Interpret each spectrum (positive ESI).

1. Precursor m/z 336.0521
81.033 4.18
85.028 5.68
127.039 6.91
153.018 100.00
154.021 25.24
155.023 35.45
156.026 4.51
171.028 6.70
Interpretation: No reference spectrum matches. Formula: undetermined. Small ions: 127.039 C6H7O3+, 85.028 C4H5O2+. RT 133 s.

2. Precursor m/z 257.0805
89.059 9.46
133.086 8.62
137.023 16.13 C7H5O3+ loss of C8H8O
147.043 6.93 C9H7O2+ loss of C6H6O2
153.018 100.00 C7H5O4+ loss of C8H8
154.021 8.25
176.969 27.73
178.964 12.52
197.044 13.24
257.081 14.22 C15H13O4+ precursor
Interpretation: Ion C15H13O4+, likely [M+H]+ of C15H12O4; structure open. RT 131 s.
Structure candidates for C15H12O4 [M+H]+, most likely first: Pinocembrin, O=C1CC(c2ccccc2)Oc2cc(O)cc(O)c21 (19%); Lucidone, COC1=CC(=O)C(C(=O)C=Cc2ccccc2)=C1O (4%); not listed (77%)

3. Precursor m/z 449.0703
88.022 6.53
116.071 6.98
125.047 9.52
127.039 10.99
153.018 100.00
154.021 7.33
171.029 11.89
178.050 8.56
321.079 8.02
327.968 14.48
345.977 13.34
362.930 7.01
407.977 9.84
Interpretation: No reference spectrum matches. Formula: undetermined. Small ions: 171.029 C7H7O5+, 127.039 C6H7O3+, 116.071 C5H10NO2+. RT 154 s.

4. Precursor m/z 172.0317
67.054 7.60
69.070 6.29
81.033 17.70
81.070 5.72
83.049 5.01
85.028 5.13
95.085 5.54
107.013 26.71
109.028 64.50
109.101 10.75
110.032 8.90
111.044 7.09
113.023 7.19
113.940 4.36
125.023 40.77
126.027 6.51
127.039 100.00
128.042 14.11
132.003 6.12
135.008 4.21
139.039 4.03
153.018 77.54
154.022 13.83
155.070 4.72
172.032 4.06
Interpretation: Ion C7H7O5+, likely [M+H]+ of C7H6O5; structure open. The selected precursor is its M+1 isotope peak. RT 118 s.

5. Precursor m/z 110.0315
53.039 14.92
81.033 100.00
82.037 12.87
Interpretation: Ion formula C6H5O2+; adduct and structure open. The selected precursor is its M+1 isotope peak. RT 142 s.

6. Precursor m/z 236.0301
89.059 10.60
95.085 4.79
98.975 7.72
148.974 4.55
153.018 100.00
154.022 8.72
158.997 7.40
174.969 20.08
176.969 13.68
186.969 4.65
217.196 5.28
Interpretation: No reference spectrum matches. Ranked ion formulas (unconfirmed): C9H6N3O5+ 0.20. Small ions: 89.059 C4H9O2+. RT 130 s.

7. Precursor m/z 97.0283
55.054 2.23
56.965 10.78
67.054 2.78
68.050 2.72
69.033 48.59 C4H5O+ loss of CO
69.070 2.35
70.065 3.68
79.054 8.12
97.028 100.00 C5H5O2+ precursor
Interpretation: Tentative composition C5H5O2+. RT 123 s.
Structure candidates for C5H8O4 [M+H-2H2O]+, most likely first: Glutaric acid, O=C(O)CCCC(=O)O (13%); not listed (87%)

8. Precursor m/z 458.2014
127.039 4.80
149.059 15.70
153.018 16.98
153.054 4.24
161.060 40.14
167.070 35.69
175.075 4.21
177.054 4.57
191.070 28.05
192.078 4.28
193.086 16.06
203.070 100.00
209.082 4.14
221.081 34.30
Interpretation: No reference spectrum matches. Ranked ion formulas (unconfirmed): C21H32NO10+ 0.88. Top candidate: [M+NH4]+ of C21H28O10. Under C21H32NO10+: main product ions: 221.081 C12H13O4+, 203.070 C12H11O3+, 193.086 C11H13O3+, 191.070 C11H11O3+, 177.054 C10H9O3+, 175.075 C11H11O2+, 167.070 C9H11O3+, 161.060 C10H9O2+, 153.054 C8H9O3+, 153.018 C7H5O4+, 149.059 C9H9O2+, 127.039 C6H7O3+. RT 150 s.

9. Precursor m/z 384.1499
69.033 21.55 C4H5O+
85.028 41.82 C4H5O2+
97.028 100.00 C5H5O2+
109.028 4.96 C6H5O2+
115.039 42.97 C5H7O3+
127.039 4.24 C6H7O3+
153.018 25.73 C7H5O4+
157.049 48.93 C7H9O4+
207.791 4.04
223.024 5.30
312.757 4.18
Interpretation: Ion C14H26NO11+, likely [M+NH4]+ of C14H22O11; structure open. Likely class: Organooxygen compounds. RT 137 s.

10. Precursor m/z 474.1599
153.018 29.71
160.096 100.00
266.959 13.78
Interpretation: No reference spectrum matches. Ranked ion formulas (unconfirmed): C20H28NO12+ 0.87. Top candidate: [M+NH4]+ of C20H24O12. Under C20H28NO12+: fragment formulas: 160.096 C7H14NO3+, 153.018 C7H5O4+. RT 124 s.

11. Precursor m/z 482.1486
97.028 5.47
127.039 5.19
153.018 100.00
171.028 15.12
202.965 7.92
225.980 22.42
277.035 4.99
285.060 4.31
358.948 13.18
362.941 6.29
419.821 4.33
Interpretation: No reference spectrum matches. Formula: undetermined. Small ions: 171.028 C7H7O5+, 97.028 C5H5O2+. RT 151 s.

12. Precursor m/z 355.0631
81.033 5.28 C5H5O+
118.077 18.46 C9H10+•
127.039 10.17 C6H7O3+
153.018 43.43 C7H5O4+
161.096 65.77
162.100 6.34
167.034 12.29 C8H7O4+ loss of C5H9NaO6
175.112 4.06
176.119 29.37
177.019 5.17 C9H5O4+ loss of C4H11NaO6
177.090 36.94
177.124 4.24
178.095 4.53
195.028 25.81 C9H7O5+ loss of C4H9NaO5
224.078 10.42
249.184 100.00
250.188 29.00
Interpretation: Ion C13H16NaO10+, likely [M+Na]+ of C13H16O10; structure open. Likely class: Benzene and substituted derivatives. This ion alone may not settle the call. RT 138 s.

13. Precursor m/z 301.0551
85.028 16.13 C4H5O2+
89.059 8.62 C4H9O2+
109.028 6.94 C6H5O2+ loss of C6H8O7
124.039 5.28
127.039 5.99 C6H7O3+ loss of C6H6O6
147.044 5.37 C9H7O2+ loss of C3H6O7
149.023 8.44 C8H5O3+ loss of C4H8O6
153.018 100.00 C7H5O4+ loss of C5H8O5
154.021 5.36
159.044 16.24 C10H7O2+ loss of C2H6O7
221.985 5.12
259.003 5.92
264.964 5.55
Interpretation: Tentative composition C12H13O9+. RT 145 s.

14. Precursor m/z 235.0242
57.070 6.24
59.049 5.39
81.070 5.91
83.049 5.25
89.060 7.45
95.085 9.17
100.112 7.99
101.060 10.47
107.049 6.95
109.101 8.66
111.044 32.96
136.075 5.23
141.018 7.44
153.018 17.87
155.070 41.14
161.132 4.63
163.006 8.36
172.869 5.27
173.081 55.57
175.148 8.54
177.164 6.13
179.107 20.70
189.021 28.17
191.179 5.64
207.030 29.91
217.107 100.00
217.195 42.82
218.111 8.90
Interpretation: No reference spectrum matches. Formula: undetermined. Mass differences fit CO to 207.030. Small ions: 141.018 C6H5O4+. RT 155 s.

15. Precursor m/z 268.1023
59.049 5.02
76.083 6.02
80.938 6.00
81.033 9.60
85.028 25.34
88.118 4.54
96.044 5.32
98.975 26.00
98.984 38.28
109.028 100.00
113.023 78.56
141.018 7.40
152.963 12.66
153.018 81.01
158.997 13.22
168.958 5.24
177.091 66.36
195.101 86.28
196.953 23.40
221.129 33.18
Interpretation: Ion formula C9H18NO8+; adduct and structure open. This scan alone may not settle the call. RT 139 s.

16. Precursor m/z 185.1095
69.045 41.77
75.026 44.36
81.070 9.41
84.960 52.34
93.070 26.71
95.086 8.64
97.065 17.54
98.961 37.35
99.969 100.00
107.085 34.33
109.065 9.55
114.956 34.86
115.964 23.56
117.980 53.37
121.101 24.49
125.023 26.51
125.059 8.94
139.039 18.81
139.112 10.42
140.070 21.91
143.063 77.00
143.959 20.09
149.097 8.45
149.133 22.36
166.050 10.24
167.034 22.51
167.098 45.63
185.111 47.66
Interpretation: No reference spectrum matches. Formula: undetermined. Mass differences fit H2O to 167.098, HCl to 149.133, C3H6 to 143.063. Small ions: 149.133 C11H17+, 121.101 C9H13+, 107.085 C8H11+, 95.086 C7H11+, 93.070 C7H9+, 81.070 C6H9+, 69.045 C3H5N2+. RT 118 s.

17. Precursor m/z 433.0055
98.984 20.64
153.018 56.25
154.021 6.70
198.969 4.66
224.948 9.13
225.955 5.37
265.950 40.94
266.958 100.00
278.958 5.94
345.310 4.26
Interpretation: Reads as inorganic or metal-containing ion. RT 133 s.

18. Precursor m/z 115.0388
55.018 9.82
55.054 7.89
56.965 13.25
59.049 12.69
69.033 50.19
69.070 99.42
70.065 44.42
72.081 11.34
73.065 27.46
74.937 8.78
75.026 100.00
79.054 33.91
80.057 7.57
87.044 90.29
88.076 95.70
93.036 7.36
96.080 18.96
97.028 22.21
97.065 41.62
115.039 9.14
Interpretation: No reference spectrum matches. Formula: undetermined. Mass differences fit H2O to 97.028, CO to 87.044, CH2O2 to 69.033. Small ions: 97.028 C5H5O2+, 87.044 C4H7O2+, 69.033 C4H5O+, 59.049 C3H7O+, 55.054 C4H7+, 55.018 C3H3O+. RT 125 s.

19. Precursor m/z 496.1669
71.049 4.10 C4H7O+
85.028 10.40 C4H5O2+
97.028 10.00 C5H5O2+
127.039 9.44 C6H7O3+
153.018 100.00 C7H5O4+
154.022 5.09
171.028 12.22 C7H7O5+
297.059 15.48
Interpretation: Ion C19H30NO14+, likely [M+NH4]+ of C19H26O14; structure open. RT 143 s.

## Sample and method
Organisms in the study include: Aspergillaceae sp., Meruliaceae sp.
MS platform: Q Exactive Plus
Preparation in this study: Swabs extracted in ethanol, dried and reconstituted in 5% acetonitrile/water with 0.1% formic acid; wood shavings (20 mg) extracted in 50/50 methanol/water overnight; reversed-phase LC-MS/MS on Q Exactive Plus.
Material: unwetted wood shavings
Extract: 50/50 methanol/water
Data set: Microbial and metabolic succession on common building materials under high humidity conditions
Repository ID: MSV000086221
